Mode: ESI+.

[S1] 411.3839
ion 57.0725: 2 | ion 67.0563: 5 | ion 81.0714: 1 | ion 88.1143: 2 | ion 95.0875: 1 | ion 109.1013: 57 C8H13+ | ion 123.1209: 1 | ion 127.1105: 11 | ion 267.2627: 3 | ion 267.2772: 2 | ion 393.3572: 4 | ion 393.3791: 12 | ion 394.3005: 2 | ion 411.3837: 100 C26H51O3+ (precursor)
Assignment: Ion formula C26H51O3+; adduct and structure open. Class: Fatty Acyls. This scan alone may not settle the call. Confidence 0.98. Eluted at 4.7 min.

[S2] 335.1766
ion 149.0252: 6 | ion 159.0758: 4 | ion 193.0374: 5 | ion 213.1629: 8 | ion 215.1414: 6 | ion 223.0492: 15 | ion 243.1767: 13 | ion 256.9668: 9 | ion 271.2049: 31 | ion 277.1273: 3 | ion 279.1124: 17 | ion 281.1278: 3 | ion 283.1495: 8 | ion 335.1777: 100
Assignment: Neutral losses: C4H8 to 279.1124. Eluted at 4.7 min.

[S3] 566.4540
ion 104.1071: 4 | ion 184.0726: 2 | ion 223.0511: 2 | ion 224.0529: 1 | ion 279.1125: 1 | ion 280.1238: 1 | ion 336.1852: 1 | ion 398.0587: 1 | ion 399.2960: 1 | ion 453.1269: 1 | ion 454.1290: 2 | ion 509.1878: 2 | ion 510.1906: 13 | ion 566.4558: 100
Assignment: Best ion formula, uncertain: C30H65NO6P+. Eluted at 4.7 min.

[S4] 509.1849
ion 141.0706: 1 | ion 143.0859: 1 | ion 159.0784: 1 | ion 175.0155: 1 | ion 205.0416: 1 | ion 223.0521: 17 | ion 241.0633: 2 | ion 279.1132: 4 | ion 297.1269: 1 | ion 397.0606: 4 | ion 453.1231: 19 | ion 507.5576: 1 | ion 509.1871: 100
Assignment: Likely metal adduct ion. Confidence 0.66. Eluted at 4.8 min.

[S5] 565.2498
ion 215.1425: 3 | ion 223.0515: 14 C11H12O3P+ | ion 241.0630: 2 | ion 271.2062: 5 C19H27O+ | ion 279.1143: 11 C15H20O3P+ | ion 297.1247: 2 | ion 335.1762: 7 C19H28O3P+ | ion 397.0602: 4 C17H19O7P2+ (C12H24 lost) | ion 413.3246: 2 | ion 431.3380: 2 | ion 453.1223: 19 C21H27O7P2+ (C8H16 lost) | ion 509.1862: 69 C25H35O7P2+ (C4H8 lost) | ion 565.2502: 100 C29H43O7P2+ (precursor)
Assignment: Best ion formula, uncertain: C29H43O7P2+. Confidence 0.58. Eluted at 4.8 min.

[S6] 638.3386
ion 215.1433: 2 | ion 223.0522: 5 C11H12O3P+ | ion 271.2062: 6 C19H27O+ | ion 279.1152: 7 | ion 335.1782: 10 | ion 397.0607: 2 | ion 453.1242: 10 C21H27O7P2+ (C12H27N lost) | ion 509.1864: 28 C25H35O7P2+ (C8H19N lost) | ion 565.2493: 32 C29H43O7P2+ (C4H11N lost) | ion 621.3110: 100 C33H51O7P2+ (NH3 lost) | ion 638.3373: 16 C33H54NO7P2+ (precursor)
Assignment: Best ion formula, uncertain: C33H54NO7P2+. Confidence 0.59. Eluted at 4.9 min.
Possible structures for C33H50O7P2 [M+NH4]+ (probability): CC(C)(C)c1ccc(OP2OCC3(CO2)COP(=O)(Oc2ccc(C(C)(C)C)cc2C(C)(C)C)OC3)c(C(C)(C)C)c1 (0.39) | none of these (0.61)

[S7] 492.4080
ion 59.0624: 3 | ion 102.1273: 100 C6H16N+ | ion 149.0233: 4 C8H5O3+ | ion 279.1589: 2 | ion 301.1428: 3 | ion 369.0214: 3 | ion 391.2917: 11 | ion 492.4020: 69 C30H54NO4+ (precursor)
Assignment: Best ion formula, uncertain: C30H54NO4+. This scan alone may not settle the call. Confidence 0.72. Eluted at 5.1 min.

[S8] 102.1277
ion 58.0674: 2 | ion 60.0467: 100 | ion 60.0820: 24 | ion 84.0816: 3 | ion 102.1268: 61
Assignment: Best ion formula, uncertain: C6H16N+. Eluted at 5.1 min.

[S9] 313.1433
ion 91.0550: 81 C7H7+ | ion 102.0898: 2 | ion 121.0235: 5 | ion 142.0806: 4 | ion 149.0232: 100 C8H5O3+ (C11H16O lost) | ion 181.0852: 6 C10H13O3+ (C9H8O lost) | ion 205.0875: 30 | ion 212.1182: 9 | ion 239.0670: 4 | ion 252.9398: 4 | ion 269.0309: 4 | ion 281.2426: 3 | ion 296.2279: 12 | ion 313.1446: 51 C19H21O4+ (precursor)
Assignment: Likely Benzyl butyl phthalate, CCCCOC(=O)c1ccccc1C(=O)OCc1ccccc1 or a close isomer (C19H20O4, [M+H]+). This scan alone may not settle the call. Confidence 0.80. Eluted at 5.1 min.
Possible structures for C19H20O4 [M+H]+ (probability): Benzyl butyl phthalate, CCCCOC(=O)c1ccccc1C(=O)OCc1ccccc1 (0.80) | none of these (0.20)

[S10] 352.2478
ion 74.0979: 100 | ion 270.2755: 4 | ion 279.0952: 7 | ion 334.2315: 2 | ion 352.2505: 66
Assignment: Ion formula C20H34NO4+; adduct and structure open. This scan alone may not settle the call. Eluted at 5.1 min.

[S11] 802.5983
ion 184.0734: 17 C5H15NO4P+ | ion 784.5868: 100 C44H83NO8P+ (H2O lost) | ion 802.5967: 63 C44H85NO9P+ (precursor)
Assignment: Probably PC 36:2;O, C44H84NO9P, as [M+H]+. This scan alone may not settle the call. Confidence 0.75. Eluted at 5.1 min.

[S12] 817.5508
ion 163.1108: 4 C11H15O+ | ion 219.1741: 9 C15H23O+ | ion 470.2279: 4 C25H32N3O6+ | ion 503.2923: 3 C31H39N2O4+ | ion 526.2899: 3 C29H40N3O6+ | ion 576.2702: 12 C32H38N3O7+ | ion 632.3340: 20 C36H46N3O7+ (C12H27N lost) | ion 688.3972: 50 C40H54N3O7+ (C8H19N lost) | ion 697.5280: 3 | ion 713.4863: 5 | ion 744.4619: 16 | ion 800.5161: 6 C48H70N3O7+ (NH3 lost) | ion 800.5533: 2 | ion 817.5498: 100 C48H73N4O7+ (precursor)
Assignment: Best ion formula, uncertain: C48H73N4O7+. This scan alone may not settle the call. Confidence 0.68. Eluted at 5.2 min.

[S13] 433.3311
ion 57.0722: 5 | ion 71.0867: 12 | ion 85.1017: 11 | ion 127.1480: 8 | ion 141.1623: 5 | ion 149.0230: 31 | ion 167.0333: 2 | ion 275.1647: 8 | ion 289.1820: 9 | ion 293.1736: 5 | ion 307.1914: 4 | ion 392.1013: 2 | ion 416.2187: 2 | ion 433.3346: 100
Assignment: Low-mass fragments fit 127.1480 C9H19+, 85.1017 C6H13+. Eluted at 5.2 min.

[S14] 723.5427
ion 146.9810: 1 | ion 500.4842: 1 | ion 518.4966: 1 | ion 540.4765: 20 | ion 664.4699: 35 C36H68NNaO6P+ (C3H9N lost) | ion 721.2346: 2 | ion 723.5432: 100 C39H77N2NaO6P+ (precursor)
Assignment: A weak lead: SM 34:2;O2, C39H77N2O6P, [M+Na]+. Confidence 0.55. Eluted at 5.3 min.

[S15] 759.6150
ion 184.0732: 22 | ion 701.5621: 100 C42H79NaO4P+ (C2H6N2 lost) | ion 759.6157: 19 C44H85N2NaO4P+ (precursor)
Assignment: Best ion formula, uncertain: C44H85N2NaO4P+. This scan alone may not settle the call. Confidence 0.71. Eluted at 5.3 min.

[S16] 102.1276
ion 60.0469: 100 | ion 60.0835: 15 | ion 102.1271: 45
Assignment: Best ion formula, uncertain: C6H16N+. Eluted at 5.5 min.

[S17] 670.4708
ion 119.0855: 25 C9H11+ | ion 385.2965: 4 | ion 519.3688: 7 C31H51O6+ (C9H13NO lost) | ion 533.3658: 6 | ion 653.4428: 100 C40H61O7+ (NH3 lost) | ion 670.4711: 45 C40H64NO7+ (precursor)
Assignment: Likely formula C40H60O7 ([M+NH4]+, ion C40H64NO7+). Confidence 0.79. Eluted at 5.5 min.
Possible structures for C40H60O7 [M+NH4]+ (probability): CCCCCCCCCCCCCCCCCC(=O)OCC(O)C1OC(c2ccc(C)cc2)OC2COC(c3ccc(C)cc3)OC21 (0.30) | CCCCCCCCCCCCCCCCCC(=O)OCC(O)C1OC(c2ccc(C)c(C)c2)OC2COC(c3ccccc3)OC21 (in silico) (0.03) | CCCCCCCCCCCCCCCC(=O)OCC(O)C1OC(c2ccc(CC)cc2)OC2COC(c3ccc(CC)cc3)OC21 (in silico) (0.03) | none of these (0.64)

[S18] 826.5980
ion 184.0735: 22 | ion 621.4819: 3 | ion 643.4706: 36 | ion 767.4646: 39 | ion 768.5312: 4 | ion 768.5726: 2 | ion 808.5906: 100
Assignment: Best ion formula, uncertain: C46H85NO9P+. This scan alone may not settle the call. Eluted at 5.5 min.

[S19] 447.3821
ion 57.0717: 8 | ion 71.0879: 15 | ion 85.1017: 15 C6H13+ | ion 99.1180: 6 | ion 141.1637: 9 C10H21+ | ion 149.0228: 53 | ion 165.0905: 39 C10H13O2+ | ion 166.0956: 12 | ion 167.0329: 7 | ion 289.1846: 21 | ion 307.1960: 8 | ion 411.3717: 6 | ion 429.3728: 100 C29H49O2+ (H2O lost) | ion 430.3789: 25
Assignment: [M+H]+ of C29H50O3; a weak lead is Tocopherylquinone, CC1=C(C)C(=O)C(CCC(C)(O)CCCC(C)CCCC(C)CCCC(C)C)=C(C)C1=O or something close to it. Confidence 0.55. Eluted at 5.6 min.
Possible structures for C29H50O3 [M+H]+ (probability): Tocopherylquinone, CC1=C(C)C(=O)C(CCC(C)(O)CCCC(C)CCCC(C)CCCC(C)C)=C(C)C1=O (0.55) | Cc1c(O)c(C)c2c(c1CO)OC(C)(CCCC(C)CCCC(C)CCCC(C)C)CC2 (0.08) | Cc1c(C)c2c(c(C)c1O)CCC(C)(CCCC(C)CCCC(C)CCCC(C)(C)O)O2 (0.07) | 13-hydroxy-alpha-tocopherol, Cc1c(C)c2c(c(C)c1O)CCC(C)(CCCC(C)CCCC(C)CCCC(C)CO)O2 (0.03) | none of these (0.27)

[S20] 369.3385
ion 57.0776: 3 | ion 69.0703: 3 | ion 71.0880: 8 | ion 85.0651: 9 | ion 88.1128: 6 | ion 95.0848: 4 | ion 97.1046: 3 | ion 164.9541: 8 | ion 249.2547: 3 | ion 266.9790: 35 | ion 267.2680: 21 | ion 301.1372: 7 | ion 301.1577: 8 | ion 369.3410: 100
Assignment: Low-mass fragments fit 95.0848 C7H11+, 88.1128 C5H14N+, 85.0651 C5H9O+, 69.0703 C5H9+. Eluted at 5.7 min.

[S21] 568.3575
ion 327.0772: 6 C18H16O4P+ | ion 383.1408: 14 C22H24O4P+ (C12H27N lost) | ion 439.2036: 48 C26H32O4P+ (C8H19N lost) | ion 495.2666: 41 C30H40O4P+ (C4H11N lost) | ion 551.3292: 100 C34H48O4P+ (NH3 lost) | ion 568.3524: 18 C34H51NO4P+ (precursor)
Assignment: Likely formula C34H47O4P ([M+NH4]+, ion C34H51NO4P+). Confidence 0.90. Eluted at 5.7 min.
Possible structures for C34H47O4P [M+NH4]+ (probability): bis(2,4-ditert-butylphenyl) phenyl phosphate, CC(C)(C)c1ccc(OP(=O)(Oc2ccccc2)Oc2ccc(C(C)(C)C)cc2C(C)(C)C)c(C(C)(C)C)c1 (0.22) | CC(C)(C)c1ccc(OP(=O)(Oc2ccc(C(C)(C)C)cc2)Oc2ccc(C(C)(C)C)cc2C(C)(C)C)cc1 (in silico) (0.12) | none of these (0.66)

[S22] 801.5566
ion 203.1426: 8 C14H19O+ | ion 219.1739: 100 C15H23O+ | ion 219.7927: 4 | ion 220.0290: 8 | ion 220.1448: 7 C12H18N3O+ | ion 220.2572: 5 | ion 560.2766: 2 | ion 566.3608: 4 | ion 616.3399: 3 | ion 672.4026: 4 C40H54N3O6+ (C8H19N lost) | ion 728.4664: 16 | ion 784.5281: 48 C48H70N3O6+ (NH3 lost) | ion 798.9991: 5 | ion 801.5547: 60 C48H73N4O6+ (precursor)
Assignment: [M+NH4]+ of C48H69N3O6; best candidate, uncertain: Irganox 3114, CC(C)(C)c1cc(Cn2c(=O)n(Cc3cc(C(C)(C)C)c(O)c(C(C)(C)C)c3)c(=O)n(Cc3cc(C(C)(C)C)c(O)c(C(C)(C)C)c3)c2=O)cc(C(C)(C)C)c1O. Class: Benzene and substituted derivatives. Confidence 0.66. Eluted at 5.7 min.
Possible structures for C48H69N3O6 [M+NH4]+ (probability): Irganox 3114, CC(C)(C)c1cc(Cn2c(=O)n(Cc3cc(C(C)(C)C)c(O)c(C(C)(C)C)c3)c(=O)n(Cc3cc(C(C)(C)C)c(O)c(C(C)(C)C)c3)c2=O)cc(C(C)(C)C)c1O (0.66) | none of these (0.34)

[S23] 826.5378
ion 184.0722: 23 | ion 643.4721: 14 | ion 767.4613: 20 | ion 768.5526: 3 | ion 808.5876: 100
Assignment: Ion formula C46H78NNaO8P+; adduct and structure open. Eluted at 5.7 min.

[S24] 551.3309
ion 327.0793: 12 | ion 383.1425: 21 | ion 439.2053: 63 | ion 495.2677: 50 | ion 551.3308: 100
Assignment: Ion formula C34H48O4P+; adduct and structure open. This scan alone may not settle the call. Eluted at 5.7 min.

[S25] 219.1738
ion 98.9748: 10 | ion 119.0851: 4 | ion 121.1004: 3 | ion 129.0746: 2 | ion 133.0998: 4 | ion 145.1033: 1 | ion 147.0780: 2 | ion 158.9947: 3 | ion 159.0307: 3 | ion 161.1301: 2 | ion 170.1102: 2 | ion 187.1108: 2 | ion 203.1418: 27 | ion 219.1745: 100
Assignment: Low-mass fragments fit 121.1004 C9H13+, 119.0851 C9H11+. Eluted at 5.7 min.

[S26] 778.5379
ion 146.9807: 2 C2H5NaO4P+ | ion 573.4880: 4 C37H65O4+ | ion 595.4712: 13 | ion 719.4647: 19 C39H69NaO8P+ (C3H9N lost) | ion 776.0582: 1 | ion 778.5370: 100 C42H78NNaO8P+ (precursor)
Assignment: Best ion formula, uncertain: C42H78NNaO8P+. Confidence 0.51. Eluted at 5.8 min.

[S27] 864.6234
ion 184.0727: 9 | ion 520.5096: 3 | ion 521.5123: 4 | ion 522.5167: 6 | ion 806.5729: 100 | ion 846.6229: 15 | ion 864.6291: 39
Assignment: Best ion formula, uncertain: C46H88NO13+. What was isolated is the M+2 isotope of that ion. Confidence 0.61. Eluted at 5.9 min.

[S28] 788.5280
ion 184.0732: 15 C5H15NO4P+ | ion 361.2743: 5 C23H37O3+ | ion 599.5059: 3 | ion 605.5182: 2 | ion 647.5043: 100 C43H67O4+ (C2H8NO4P lost) | ion 728.5029: 2 | ion 728.5331: 4 | ion 729.5062: 5 | ion 730.5958: 26 | ion 776.5745: 4 | ion 777.5828: 3 | ion 782.5748: 5 | ion 783.5731: 3
Assignment: Best ion formula, uncertain: C45H75NO8P+. Confidence 0.90. Eluted at 6.0 min.

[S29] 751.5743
ion 568.5085: 16 | ion 692.5018: 25 C38H72NNaO6P+ (C3H9N lost) | ion 751.5737: 100 C41H81N2NaO6P+ (precursor)
Assignment: Lipid SM 36:2;O2 (C41H81N2O6P, [M+Na]+); chains and positions are not fixed. Confidence 0.96. Eluted at 6.1 min.

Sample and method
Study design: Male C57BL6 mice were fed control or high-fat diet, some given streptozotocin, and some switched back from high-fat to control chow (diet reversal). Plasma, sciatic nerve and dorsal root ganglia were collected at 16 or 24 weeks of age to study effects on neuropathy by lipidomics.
This injection: run type: pooled QC
Data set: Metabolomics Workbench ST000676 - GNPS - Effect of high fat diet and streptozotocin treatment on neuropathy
